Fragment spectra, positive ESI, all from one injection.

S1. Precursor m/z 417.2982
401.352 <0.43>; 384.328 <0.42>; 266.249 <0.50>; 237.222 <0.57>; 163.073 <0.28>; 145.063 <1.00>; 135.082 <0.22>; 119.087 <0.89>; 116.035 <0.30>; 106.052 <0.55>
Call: Formula candidates: C21H41N2O6+ (score 0.46, explains 78%). Retention 8.9 min.

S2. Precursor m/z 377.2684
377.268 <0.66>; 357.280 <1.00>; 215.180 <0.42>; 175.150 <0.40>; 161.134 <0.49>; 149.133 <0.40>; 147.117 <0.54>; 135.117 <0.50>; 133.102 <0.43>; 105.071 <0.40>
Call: Ion formula probably C23H37O4+. Estimated probability 0.79. Retention 8.4 min.
Peak assignments: 377.268: precursor | 215.180: C16H23+ | 175.150: C13H19+ | 161.134: C12H17+ | 149.133: C11H17+ | 147.117: C11H15+ | 135.117: C10H15+ | 133.102: C10H13+ | 105.071: C8H9+

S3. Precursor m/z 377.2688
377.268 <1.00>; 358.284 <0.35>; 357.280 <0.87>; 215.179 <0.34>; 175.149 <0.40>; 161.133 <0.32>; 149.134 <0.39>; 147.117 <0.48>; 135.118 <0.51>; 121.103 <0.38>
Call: Ion formula probably C23H37O4+. Estimated probability 0.79. Retention 8.5 min.
Peak assignments: 377.268: precursor | 215.179: C16H23+ | 175.149: C13H19+ | 161.133: C12H17+ | 149.134: C11H17+ | 147.117: C11H15+ | 135.118: C10H15+ | 121.103: C9H13+

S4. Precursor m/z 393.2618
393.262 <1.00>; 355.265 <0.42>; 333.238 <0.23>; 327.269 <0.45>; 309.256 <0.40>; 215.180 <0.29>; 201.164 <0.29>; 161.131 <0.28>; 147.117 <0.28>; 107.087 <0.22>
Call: Ion formula probably C21H38NaO5+. Estimated probability 0.50. Retention 7.5 min.
Peak assignments: 393.262: precursor | 333.238: C19H34NaO3+ loss of C2H4O2 | 147.117: C11H15+ | 107.087: C8H11+

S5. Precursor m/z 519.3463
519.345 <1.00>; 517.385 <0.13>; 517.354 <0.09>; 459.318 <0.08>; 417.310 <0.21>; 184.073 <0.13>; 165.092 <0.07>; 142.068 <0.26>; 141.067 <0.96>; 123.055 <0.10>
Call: Formula candidates: C26H51N2O6S+ (score 0.13, explains 86%). Retention 8.2 min.

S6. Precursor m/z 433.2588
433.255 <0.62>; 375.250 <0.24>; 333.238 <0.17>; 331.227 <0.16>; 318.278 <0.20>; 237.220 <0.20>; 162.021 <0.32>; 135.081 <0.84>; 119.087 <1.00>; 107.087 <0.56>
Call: Small ions: 107.087 C8H11+. Retention 8.2 min.

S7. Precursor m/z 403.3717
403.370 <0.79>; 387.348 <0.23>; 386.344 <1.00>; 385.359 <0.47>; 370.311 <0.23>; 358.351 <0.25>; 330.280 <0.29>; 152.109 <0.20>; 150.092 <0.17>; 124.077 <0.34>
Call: Ion formula probably C26H47N2O+. Estimated probability 0.66. Retention 8.7 min.
Chance of each structure for C26H46N2O [M+H]+: Cyclovirobuxine D, CNC(C)C1C(O)CC2(C)C3CCC4C(C)(C)C(NC)CCC45CC35CCC12C 0.25 | N-(2-aminoethyl)-18-phenyloctadecanamide, NCCNC(=O)CCCCCCCCCCCCCCCCCc1ccccc1 0.07 | something else 0.68
Peak assignments: 403.370: precursor | 386.344: C26H44NO+ loss of NH3 | 385.359: C26H45N2+ loss of H2O | 358.351: C25H44N+ loss of CH3NO | 330.280: C22H36NO+ loss of C4H11N | 152.109: C9H14NO+ | 150.092: C9H12NO+ | 124.077: C7H10NO+

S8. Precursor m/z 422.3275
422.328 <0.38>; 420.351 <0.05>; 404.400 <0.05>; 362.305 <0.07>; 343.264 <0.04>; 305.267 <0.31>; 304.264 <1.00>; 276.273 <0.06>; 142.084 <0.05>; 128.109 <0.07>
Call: Ion formula probably C25H44NO4+. Estimated probability 0.77. Retention 7.9 min.
Peak assignments: 422.328: precursor | 362.305: C23H40NO2+ loss of C2H4O2 | 343.264: C23H35O2+ loss of C2H9NO2 | 304.264: C20H34NO+ | 276.273: C19H34N+ | 128.109: C7H14NO+

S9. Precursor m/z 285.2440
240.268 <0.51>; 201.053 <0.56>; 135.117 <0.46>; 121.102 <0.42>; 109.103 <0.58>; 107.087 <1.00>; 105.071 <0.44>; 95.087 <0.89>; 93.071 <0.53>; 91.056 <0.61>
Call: Ion formula probably C17H33O3+. Estimated probability 0.80. Retention 8.1 min.
Peak assignments: 135.117: C10H15+ | 121.102: C9H13+ | 109.103: C8H13+ | 107.087: C8H11+ | 105.071: C8H9+ | 95.087: C7H11+ | 93.071: C7H9+ | 91.056: C7H7+

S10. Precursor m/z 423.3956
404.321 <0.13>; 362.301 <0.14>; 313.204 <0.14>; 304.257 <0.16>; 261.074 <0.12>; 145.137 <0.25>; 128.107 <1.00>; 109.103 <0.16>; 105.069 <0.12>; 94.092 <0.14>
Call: Formula candidates: C26H51N2O2+ (score 0.12, explains 35%). Small ions: 109.103 C8H13+. Retention 7.5 min.

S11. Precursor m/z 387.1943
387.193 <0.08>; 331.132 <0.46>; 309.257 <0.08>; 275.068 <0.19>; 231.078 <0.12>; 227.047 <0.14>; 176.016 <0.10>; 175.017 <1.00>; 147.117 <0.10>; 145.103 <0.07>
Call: Ion formula probably C19H32O6P+. Estimated probability 0.66. Retention 7.9 min.
Chance of each structure for C19H31O6P [M+H]+: CC(C)(C)c1ccc(OP2(=O)OCC(CO)(CO)CO2)c(C(C)(C)C)c1 (in silico) 0.18 | something else 0.82
Peak assignments: 387.193: precursor | 331.132: C15H24O6P+ loss of C4H8 | 275.068: C11H16O6P+ | 231.078: C10H16O4P+ | 227.047: C10H12O4P+ | 147.117: C11H15+ | 145.103: C11H13+

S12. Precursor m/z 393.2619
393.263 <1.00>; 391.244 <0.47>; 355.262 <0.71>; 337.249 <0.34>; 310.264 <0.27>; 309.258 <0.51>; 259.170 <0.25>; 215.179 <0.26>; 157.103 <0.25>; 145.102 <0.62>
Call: Not annotated. Retention 7.8 min.

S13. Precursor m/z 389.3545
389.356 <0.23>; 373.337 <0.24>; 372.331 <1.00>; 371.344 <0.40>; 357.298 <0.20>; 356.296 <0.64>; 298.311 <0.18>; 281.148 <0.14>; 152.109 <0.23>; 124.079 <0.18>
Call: Ion formula probably C25H45N2O+. Estimated probability 0.61. Retention 8.6 min.
Peak assignments: 389.356: precursor | 372.331: C25H42NO+ loss of NH3 | 371.344: C25H43N2+ loss of H2O | 298.311: C19H40NO+ loss of C6H5N | 152.109: C9H14NO+

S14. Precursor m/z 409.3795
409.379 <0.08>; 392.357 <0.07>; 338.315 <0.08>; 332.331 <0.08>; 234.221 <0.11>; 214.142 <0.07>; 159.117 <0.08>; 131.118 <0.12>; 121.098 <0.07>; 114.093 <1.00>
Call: Formula candidates: C25H49N2O2+ (score 0.47, explains 63%). Retention 7.4 min.

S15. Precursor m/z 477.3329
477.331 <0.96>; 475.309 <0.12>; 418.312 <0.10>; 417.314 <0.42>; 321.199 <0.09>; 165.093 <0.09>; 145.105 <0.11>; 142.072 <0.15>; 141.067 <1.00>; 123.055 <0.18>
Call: Ion formula probably C27H45N2O5+. This scan alone may not settle the call. Estimated probability 0.75. Retention 7.7 min.
Peak assignments: 477.331: precursor | 417.314: C25H41N2O3+ loss of C2H4O2 | 165.093: C10H13O2+ | 141.067: C6H9N2O2+ | 123.055: C6H7N2O+

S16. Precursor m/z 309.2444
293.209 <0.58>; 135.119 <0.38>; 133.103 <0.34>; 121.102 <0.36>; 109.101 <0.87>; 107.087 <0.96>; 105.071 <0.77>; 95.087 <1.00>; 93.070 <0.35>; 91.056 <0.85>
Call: Ion formula probably C19H33O3+. Estimated probability 0.59. Retention 8.9 min.
Peak assignments: 293.209: C18H29O3+ loss of CH4 | 133.103: C10H13+ | 121.102: C9H13+ | 109.101: C8H13+ | 107.087: C8H11+ | 105.071: C8H9+ | 95.087: C7H11+ | 93.070: C7H9+ | 91.056: C7H7+

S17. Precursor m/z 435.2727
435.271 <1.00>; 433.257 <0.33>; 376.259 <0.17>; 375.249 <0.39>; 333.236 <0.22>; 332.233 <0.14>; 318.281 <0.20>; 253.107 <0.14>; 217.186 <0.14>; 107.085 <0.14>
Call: Neutral losses: C2H4O2 to 375.249. Retention 7.9 min.

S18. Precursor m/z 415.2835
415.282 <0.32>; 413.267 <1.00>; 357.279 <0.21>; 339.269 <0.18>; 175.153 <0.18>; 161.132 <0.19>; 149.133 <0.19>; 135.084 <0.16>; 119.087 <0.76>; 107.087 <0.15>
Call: Ion formula probably C24H40NaO4+. Likely class: Steroids and steroid derivatives. Estimated probability 0.77. Retention 7.8 min.
Peak assignments: 415.282: precursor | 149.133: C11H17+ | 119.087: C9H11+ | 107.087: C8H11+

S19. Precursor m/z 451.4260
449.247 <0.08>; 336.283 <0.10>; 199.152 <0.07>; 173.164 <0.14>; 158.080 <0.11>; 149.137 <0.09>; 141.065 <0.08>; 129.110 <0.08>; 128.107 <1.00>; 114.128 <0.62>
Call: Formula candidates: C28H55N2O2+ (score 0.83, explains 48%). If right, neutral C28H54N2O2, [M+H]+. If C28H55N2O2+: main product ions: 173.164 C9H21N2O+, 141.065 C6H9N2O2+, 128.107 C7H14NO+, 114.128 C7H16N+. Retention 7.6 min.

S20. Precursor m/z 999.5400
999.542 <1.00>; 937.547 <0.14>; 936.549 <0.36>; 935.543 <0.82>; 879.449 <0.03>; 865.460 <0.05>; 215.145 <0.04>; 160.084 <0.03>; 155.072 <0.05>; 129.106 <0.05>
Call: Ion formula probably C51H76N8NaO9S+. Retention 8.8 min.

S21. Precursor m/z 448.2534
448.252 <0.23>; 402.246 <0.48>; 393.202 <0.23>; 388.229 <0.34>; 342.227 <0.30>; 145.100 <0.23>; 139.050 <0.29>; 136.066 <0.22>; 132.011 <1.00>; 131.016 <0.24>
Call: Neutral losses: CH2O2 to 402.246, C2H4O2 to 388.229. Retention 8.3 min.

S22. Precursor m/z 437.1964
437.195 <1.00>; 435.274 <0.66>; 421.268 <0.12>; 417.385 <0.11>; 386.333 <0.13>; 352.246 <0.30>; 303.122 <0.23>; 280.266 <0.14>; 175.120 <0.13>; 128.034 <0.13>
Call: Ion formula probably C24H30NaO6+. This ion alone may not settle the call. Much of the strong signal is not assigned to this ion. Retention 8.9 min.

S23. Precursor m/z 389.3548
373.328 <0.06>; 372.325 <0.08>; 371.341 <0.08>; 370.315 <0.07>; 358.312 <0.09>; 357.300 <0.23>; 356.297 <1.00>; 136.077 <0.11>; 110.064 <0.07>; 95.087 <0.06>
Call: Formula candidates: C25H45N2O+ (score 0.78, explains 52%). If right, neutral C25H44N2O, [M+H]+. If C25H45N2O+: peaks explained: 372.325 C25H42NO+, 371.341 C25H43N2+, 358.312 C24H40NO+, 136.077 C8H10NO+, 95.087 C7H11+. Retention 8.6 min.

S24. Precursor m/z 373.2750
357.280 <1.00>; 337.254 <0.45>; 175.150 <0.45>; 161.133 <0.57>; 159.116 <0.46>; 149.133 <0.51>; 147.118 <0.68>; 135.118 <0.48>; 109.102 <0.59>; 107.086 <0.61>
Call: Composition C24H37O3+; not identified further. Possibly formed in the source. Estimated probability 0.99. Retention 8.5 min.
Peak assignments: 337.254: C24H33O+ loss of 2 H2O | 175.150: C13H19+ | 161.133: C12H17+ | 159.116: C12H15+ | 149.133: C11H17+ | 147.118: C11H15+ | 135.118: C10H15+ | 109.102: C8H13+ | 107.086: C8H11+

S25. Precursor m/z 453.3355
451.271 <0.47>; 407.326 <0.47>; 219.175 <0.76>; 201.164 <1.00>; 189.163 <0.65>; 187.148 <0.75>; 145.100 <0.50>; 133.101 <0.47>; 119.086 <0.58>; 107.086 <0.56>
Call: Ion formula probably C30H45O3+. Estimated probability 0.80. Retention 7.8 min.
Peak assignments: 219.175: C15H23O+ | 201.164: C15H21+ | 189.163: C14H21+ | 187.148: C14H19+ | 145.100: C11H13+ | 133.101: C10H13+ | 119.086: C9H11+ | 107.086: C8H11+

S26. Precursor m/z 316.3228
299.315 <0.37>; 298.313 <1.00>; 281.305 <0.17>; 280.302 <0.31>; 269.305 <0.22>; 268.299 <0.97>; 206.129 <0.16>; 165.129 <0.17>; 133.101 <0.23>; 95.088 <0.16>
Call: Composition C19H42NO2+; not identified further. Retention 8.9 min.

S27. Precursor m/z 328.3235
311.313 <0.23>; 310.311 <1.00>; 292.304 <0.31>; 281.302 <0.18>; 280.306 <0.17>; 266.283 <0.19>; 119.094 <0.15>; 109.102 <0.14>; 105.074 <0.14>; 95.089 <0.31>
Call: Ion formula probably C20H42NO2+. Estimated probability 0.76. Retention 8.8 min.
Peak assignments: 310.311: C20H40NO+ loss of H2O | 292.304: C20H38N+ loss of 2 H2O | 266.283: C18H36N+ loss of C2H6O2 | 109.102: C8H13+

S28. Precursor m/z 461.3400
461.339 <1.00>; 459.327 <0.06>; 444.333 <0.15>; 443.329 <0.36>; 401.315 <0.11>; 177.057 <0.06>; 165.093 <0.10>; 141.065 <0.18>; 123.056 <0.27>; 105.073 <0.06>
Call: Neutral losses: H2O to 443.329. Retention 8.9 min.

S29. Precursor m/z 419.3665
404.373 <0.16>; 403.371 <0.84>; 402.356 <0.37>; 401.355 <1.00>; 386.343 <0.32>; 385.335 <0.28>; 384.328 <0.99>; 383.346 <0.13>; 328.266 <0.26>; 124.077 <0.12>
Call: Formula candidates: C26H47N2O2+ (score 0.36, explains 74%). Neutral losses: H2O to 401.355, H2O + NH3 to 384.328, 2 H2O to 383.346. Retention 8.8 min.

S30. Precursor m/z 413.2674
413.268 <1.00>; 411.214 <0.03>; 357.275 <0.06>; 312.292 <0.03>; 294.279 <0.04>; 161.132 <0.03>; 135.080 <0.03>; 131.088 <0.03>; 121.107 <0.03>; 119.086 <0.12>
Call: Ion formula probably C24H38NaO4+. Retention 7.8 min.

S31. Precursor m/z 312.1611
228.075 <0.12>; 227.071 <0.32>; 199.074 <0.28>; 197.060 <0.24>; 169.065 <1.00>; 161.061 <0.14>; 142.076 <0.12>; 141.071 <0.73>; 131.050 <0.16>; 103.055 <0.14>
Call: Tentatively Piperettine, O=C(C=CC=CC=Cc1ccc2c(c1)OCO2)N1CCCCC1 (C19H21NO3, [M+H]+). Likely class: Benzodioxoles. Estimated probability 0.69. Retention 8.5 min.
Chance of each structure for C19H21NO3 [M+H]+: Piperettine, O=C(C=CC=CC=Cc1ccc2c(c1)OCO2)N1CCCCC1 0.69 | something else 0.31
Peak assignments: 227.071: C14H11O3+ loss of C5H11N | 199.074: C13H11O2+ | 197.060: C13H9O2+ | 169.065: C12H9O+ | 161.061: C10H9O2+ | 141.071: C11H9+ | 131.050: C9H7O+ | 103.055: C8H7+

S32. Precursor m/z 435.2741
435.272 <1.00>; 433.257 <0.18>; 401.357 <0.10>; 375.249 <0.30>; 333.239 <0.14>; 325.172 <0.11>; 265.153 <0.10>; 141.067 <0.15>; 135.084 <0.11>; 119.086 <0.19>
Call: Ion formula probably C23H40NaO6+. This scan alone may not settle the call. Retention 8.3 min.

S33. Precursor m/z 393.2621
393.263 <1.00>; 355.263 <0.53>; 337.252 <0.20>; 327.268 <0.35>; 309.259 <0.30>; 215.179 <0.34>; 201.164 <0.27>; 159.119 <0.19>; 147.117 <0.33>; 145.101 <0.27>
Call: Ion formula probably C21H38NaO5+. Estimated probability 0.50. Retention 7.6 min.
Peak assignments: 393.263: precursor | 145.101: C11H13+

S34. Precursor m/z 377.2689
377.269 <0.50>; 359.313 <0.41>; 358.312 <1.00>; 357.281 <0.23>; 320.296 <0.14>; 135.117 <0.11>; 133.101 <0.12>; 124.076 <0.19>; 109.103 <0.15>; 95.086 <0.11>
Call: Ion formula probably C23H37O4+. This scan alone may not settle the call. Much of the strong signal is not assigned to this ion. Retention 8.6 min.

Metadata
Organism or sample type: Homo sapiens
Mass spectrometer: maXis
Study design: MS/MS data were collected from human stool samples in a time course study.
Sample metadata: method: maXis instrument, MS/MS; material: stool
Study: Human Stool Study from Human Stool
Tags: Human, Time Course, Stool
